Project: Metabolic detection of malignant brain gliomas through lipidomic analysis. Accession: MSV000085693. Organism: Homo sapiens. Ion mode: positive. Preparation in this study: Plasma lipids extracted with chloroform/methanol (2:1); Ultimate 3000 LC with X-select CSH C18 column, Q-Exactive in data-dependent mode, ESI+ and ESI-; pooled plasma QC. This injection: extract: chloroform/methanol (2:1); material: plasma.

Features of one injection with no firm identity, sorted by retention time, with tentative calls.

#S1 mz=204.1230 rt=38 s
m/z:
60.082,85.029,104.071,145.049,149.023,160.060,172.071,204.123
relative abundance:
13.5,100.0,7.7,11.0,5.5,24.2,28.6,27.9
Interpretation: [M]+ of C9H18NO4; a weak lead is Acetylcarnitine, CC(=O)OC(CC(=O)O)C[N+](C)(C)C or something close to it. Estimated probability 0.55.
Possible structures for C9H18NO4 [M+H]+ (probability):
Acetylcarnitine, CC(=O)OC(CC(=O)O)C[N+](C)(C)C: 0.30
not listed: 0.70
Peak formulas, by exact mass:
60.082: C3H10N+ (C6H8O4 lost)
85.029: C4H5O2+ (C5H13NO2 lost)
104.071: C4H10NO2+ (C5H8O2 lost)
145.049: C6H9O4+ (C3H9N lost)
160.060: C6H10NO4+ (C3H8 lost)
204.123: C9H18NO4+ (precursor)

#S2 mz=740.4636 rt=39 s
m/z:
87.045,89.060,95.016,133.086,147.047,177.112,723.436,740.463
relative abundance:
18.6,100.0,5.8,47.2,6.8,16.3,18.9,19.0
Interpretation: [M+NH4]+ of C32H66O17, probably HO-PEG16-OH, OCCOCCOCCOCCOCCOCCOCCOCCOCCOCCOCCOCCOCCOCCOCCOCCO. Estimated probability 0.81.
Possible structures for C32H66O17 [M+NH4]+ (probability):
HO-PEG16-OH, OCCOCCOCCOCCOCCOCCOCCOCCOCCOCCOCCOCCOCCOCCOCCOCCO: 0.81
not listed: 0.19
Peak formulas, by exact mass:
87.045: C4H7O2+
89.060: C4H9O2+ from *CCOCCO
133.086: C6H13O3+ from *CCOCCOCCO
177.112: C8H17O4+ from *CCOCCOCCOCCO
723.436: C32H67O17+ (NH3 lost)
740.463: C32H70NO17+ (precursor)

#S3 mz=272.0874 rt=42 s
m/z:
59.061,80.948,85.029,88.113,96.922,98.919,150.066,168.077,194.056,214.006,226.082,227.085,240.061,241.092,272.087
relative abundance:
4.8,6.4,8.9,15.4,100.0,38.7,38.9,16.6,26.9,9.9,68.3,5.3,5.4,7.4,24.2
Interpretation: Ion C10H14N3O6+, likely [M+H]+ of C10H13N3O6; structure open.

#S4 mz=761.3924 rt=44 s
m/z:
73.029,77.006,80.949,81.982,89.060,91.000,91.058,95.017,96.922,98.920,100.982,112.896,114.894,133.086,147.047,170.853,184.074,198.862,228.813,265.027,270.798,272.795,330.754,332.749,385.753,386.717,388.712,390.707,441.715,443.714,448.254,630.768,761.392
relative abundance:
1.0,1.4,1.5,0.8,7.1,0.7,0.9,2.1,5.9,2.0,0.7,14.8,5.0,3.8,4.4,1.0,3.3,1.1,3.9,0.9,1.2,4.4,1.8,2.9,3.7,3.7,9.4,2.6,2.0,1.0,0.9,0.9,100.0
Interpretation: Best ion formula, uncertain: C32H66KO17+. This ion alone may not settle the call.

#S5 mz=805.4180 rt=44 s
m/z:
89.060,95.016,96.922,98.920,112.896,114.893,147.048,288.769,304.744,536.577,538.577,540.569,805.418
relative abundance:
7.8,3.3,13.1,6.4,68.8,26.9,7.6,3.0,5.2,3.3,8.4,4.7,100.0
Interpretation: Best ion formula, uncertain: C34H70KO18+. This ion alone may not settle the call. Some main peaks are unassigned, so the spectrum may be mixed.

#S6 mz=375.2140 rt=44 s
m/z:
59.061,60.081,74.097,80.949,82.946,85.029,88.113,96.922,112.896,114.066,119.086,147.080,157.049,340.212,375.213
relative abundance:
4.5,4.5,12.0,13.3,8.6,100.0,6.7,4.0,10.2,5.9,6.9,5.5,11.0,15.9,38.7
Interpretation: Best ion formula, uncertain: C22H31O5+. A better scan would help confirm this. Estimated probability 0.59.
Possible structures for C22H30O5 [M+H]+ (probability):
methylprednisolone, CC1CC2C(C(O)CC3(C)C2CCC3(O)C(=O)CO)C2(C)C=CC(=O)C=C12: 0.26
C=C1CC2(C)C(=CC1=O)CCC1C2C(O)CC2(C)C1CCC2(O)C(=O)CO: 0.07
CC1=CC(=O)C=C2CCC3C(C(O)CC4(C)C3CCC4(O)C(=O)CO)C12C: 0.07
not listed: 0.60
Peak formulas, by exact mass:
85.029: C4H5O2+
119.086: C9H11+
147.080: C10H11O+
157.049: C7H9O4+
375.213: C22H31O5+ (precursor)

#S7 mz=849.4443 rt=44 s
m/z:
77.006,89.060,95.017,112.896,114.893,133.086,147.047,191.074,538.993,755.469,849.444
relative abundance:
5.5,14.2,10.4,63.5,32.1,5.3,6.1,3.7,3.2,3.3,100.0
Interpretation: Best ion formula, uncertain: C36H74KO19+. This ion alone may not settle the call.

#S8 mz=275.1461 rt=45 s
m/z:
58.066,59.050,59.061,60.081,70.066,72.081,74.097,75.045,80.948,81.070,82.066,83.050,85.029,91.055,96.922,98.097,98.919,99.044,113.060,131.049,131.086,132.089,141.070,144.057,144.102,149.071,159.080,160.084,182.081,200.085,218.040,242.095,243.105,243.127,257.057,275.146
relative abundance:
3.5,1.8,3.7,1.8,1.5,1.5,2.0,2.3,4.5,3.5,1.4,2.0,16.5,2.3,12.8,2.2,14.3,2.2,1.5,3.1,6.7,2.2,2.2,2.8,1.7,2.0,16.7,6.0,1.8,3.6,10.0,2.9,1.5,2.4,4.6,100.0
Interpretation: Fragments with one fitting formula: 141.070 C11H9+, 131.086 C10H11+, 91.055 C7H7+, 81.070 C6H9+, 75.045 C3H7O2+, 74.097 C4H12N+, 72.081 C4H10N+, 70.066 C4H8N+, 60.081 C3H10N+, 59.061 C2H7N2+, 59.050 C3H7O+, 58.066 C3H8N+.

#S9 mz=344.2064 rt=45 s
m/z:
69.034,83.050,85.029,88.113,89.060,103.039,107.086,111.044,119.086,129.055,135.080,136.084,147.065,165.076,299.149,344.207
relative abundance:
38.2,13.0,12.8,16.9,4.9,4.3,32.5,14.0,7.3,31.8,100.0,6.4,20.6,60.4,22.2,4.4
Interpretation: Best ion formula, uncertain: C17H30NO6+. Estimated probability 0.64.
Peak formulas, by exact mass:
69.034: C4H5O+
83.050: C5H7O+
85.029: C4H5O2+
89.060: C4H9O2+
103.039: C4H7O3+
107.086: C8H11+
111.044: C6H7O2+
119.086: C9H11+
129.055: C6H9O3+
135.080: C9H11O+
147.065: C6H11O4+ (C11H19NO2 lost)
165.076: C6H13O5+ (C11H17NO lost)
299.149: C15H23O6+ (C2H7N lost)
344.207: C17H30NO6+ (precursor)

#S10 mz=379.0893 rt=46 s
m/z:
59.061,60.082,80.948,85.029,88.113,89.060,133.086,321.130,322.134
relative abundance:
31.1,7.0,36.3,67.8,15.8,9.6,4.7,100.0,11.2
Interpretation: Reads as metal adduct ion. Estimated probability 0.50.

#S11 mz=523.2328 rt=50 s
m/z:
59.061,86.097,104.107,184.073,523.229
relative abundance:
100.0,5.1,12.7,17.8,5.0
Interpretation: Best ion formula, uncertain: C22H41N2O8P2+. This ion alone may not settle the call. Estimated probability 0.67.
Peak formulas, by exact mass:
59.061: C2H7N2+
86.097: C5H12N+
104.107: C5H14NO+
523.229: C22H41N2O8P2+ (precursor)

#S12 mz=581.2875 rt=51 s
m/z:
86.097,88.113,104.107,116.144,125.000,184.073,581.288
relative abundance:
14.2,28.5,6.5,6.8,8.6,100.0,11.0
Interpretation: Fragments with one fitting formula: 116.144 C7H18N+, 104.107 C5H14NO+, 88.113 C5H14N+, 86.097 C5H12N+.

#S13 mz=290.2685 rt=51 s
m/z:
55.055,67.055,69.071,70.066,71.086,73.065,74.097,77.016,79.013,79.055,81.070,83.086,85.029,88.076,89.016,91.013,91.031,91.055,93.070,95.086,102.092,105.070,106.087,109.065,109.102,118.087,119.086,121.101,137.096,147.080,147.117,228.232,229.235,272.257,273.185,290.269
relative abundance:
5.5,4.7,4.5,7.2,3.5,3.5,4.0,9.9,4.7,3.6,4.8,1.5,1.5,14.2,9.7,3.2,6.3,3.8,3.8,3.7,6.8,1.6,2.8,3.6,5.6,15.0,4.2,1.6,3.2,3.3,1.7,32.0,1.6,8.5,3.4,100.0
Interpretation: Best ion formula, uncertain: C16H36NO3+. Estimated probability 0.89.
Peak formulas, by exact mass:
55.055: C4H7+
67.055: C5H7+
69.071: C5H9+
70.066: C4H8N+
71.086: C5H11+
73.065: C4H9O+
74.097: C4H12N+
79.055: C6H7+
81.070: C6H9+
83.086: C6H11+
85.029: C4H5O2+
88.076: C4H10NO+
91.055: C7H7+ (C9H29NO3 lost)
93.070: C7H9+ (C9H27NO3 lost)
95.086: C7H11+ (C9H25NO3 lost)
102.092: C5H12NO+ (C11H24O2 lost)
105.070: C8H9+ (C8H27NO3 lost)
106.087: C4H12NO2+ (C12H24O lost)
109.065: C7H9O+ (C9H27NO2 lost)
109.102: C8H13+ (C8H23NO3 lost)
118.087: C5H12NO2+ (C11H24O lost)
119.086: C9H11+ (C7H25NO3 lost)
121.101: C9H13+ (C7H23NO3 lost)
137.096: C9H13O+ (C7H23NO2 lost)
147.117: C11H15+ (C5H21NO3 lost)
228.232: C14H30NO+ (C2H6O2 lost)
290.269: C16H36NO3+ (precursor)

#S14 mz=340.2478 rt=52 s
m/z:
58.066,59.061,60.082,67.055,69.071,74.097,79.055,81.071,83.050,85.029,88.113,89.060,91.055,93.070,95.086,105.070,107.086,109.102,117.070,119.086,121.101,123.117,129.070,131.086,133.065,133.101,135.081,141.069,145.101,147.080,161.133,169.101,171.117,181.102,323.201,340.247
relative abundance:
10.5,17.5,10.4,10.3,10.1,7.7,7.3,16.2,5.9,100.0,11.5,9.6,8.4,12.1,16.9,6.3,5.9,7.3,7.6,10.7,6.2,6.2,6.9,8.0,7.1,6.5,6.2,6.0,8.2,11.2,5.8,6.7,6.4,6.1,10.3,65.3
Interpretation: Best ion formula, uncertain: C19H34NO4+. Estimated probability 0.76.
Peak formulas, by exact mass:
58.066: C3H8N+
60.082: C3H10N+
67.055: C5H7+
69.071: C5H9+
74.097: C4H12N+
79.055: C6H7+
81.071: C6H9+
83.050: C5H7O+
85.029: C4H5O2+
88.113: C5H14N+
91.055: C7H7+
93.070: C7H9+
95.086: C7H11+
105.070: C8H9+
107.086: C8H11+
109.102: C8H13+
117.070: C9H9+
119.086: C9H11+
121.101: C9H13+
123.117: C9H15+
129.070: C10H9+
131.086: C10H11+
133.065: C9H9O+
133.101: C10H13+
135.081: C9H11O+
141.069: C11H9+ (C8H25NO4 lost)
145.101: C11H13+ (C8H21NO4 lost)
147.080: C10H11O+ (C9H23NO3 lost)
161.133: C12H17+ (C7H17NO4 lost)
169.101: C13H13+ (C6H21NO4 lost)
171.117: C13H15+ (C6H19NO4 lost)
181.102: C14H13+ (C5H21NO4 lost)
340.247: C19H34NO4+ (precursor)

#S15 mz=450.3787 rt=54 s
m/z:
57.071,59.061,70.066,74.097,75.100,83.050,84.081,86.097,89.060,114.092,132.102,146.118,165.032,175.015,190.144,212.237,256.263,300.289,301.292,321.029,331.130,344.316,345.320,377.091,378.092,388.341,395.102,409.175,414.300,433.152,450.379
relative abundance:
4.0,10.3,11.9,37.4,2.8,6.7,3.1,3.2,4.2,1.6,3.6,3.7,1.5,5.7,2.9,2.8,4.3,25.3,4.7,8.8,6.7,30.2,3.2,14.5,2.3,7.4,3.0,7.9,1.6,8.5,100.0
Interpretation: [M+H]+ of C24H51NO6; a weak lead is CCCCCCCCCCCCN(CCOCCOCCO)CCOCCOCCO or something close to it. Estimated probability 0.50.
Possible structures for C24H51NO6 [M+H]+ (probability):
CCCCCCCCCCCCN(CCOCCOCCO)CCOCCOCCO: 0.28
CCCCCCCCCCCCN(CCOCCO)CCOCCOCCOCCO (in silico): 0.06
not listed: 0.66
Peak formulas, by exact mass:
57.071: C4H9+
70.066: C4H8N+
74.097: C4H12N+
83.050: C5H7O+
84.081: C5H10N+
86.097: C5H12N+
114.092: C6H12NO+
132.102: C6H14NO2+
146.118: C7H16NO2+
190.144: C9H20NO3+
212.237: C14H30N+
256.263: C16H34NO+ (C8H18O5 lost)
300.289: C18H38NO2+ (C6H14O4 lost)
344.316: C20H42NO3+ (C4H10O3 lost)
388.341: C22H46NO4+ (C2H6O2 lost)
450.379: C24H52NO6+ (precursor)
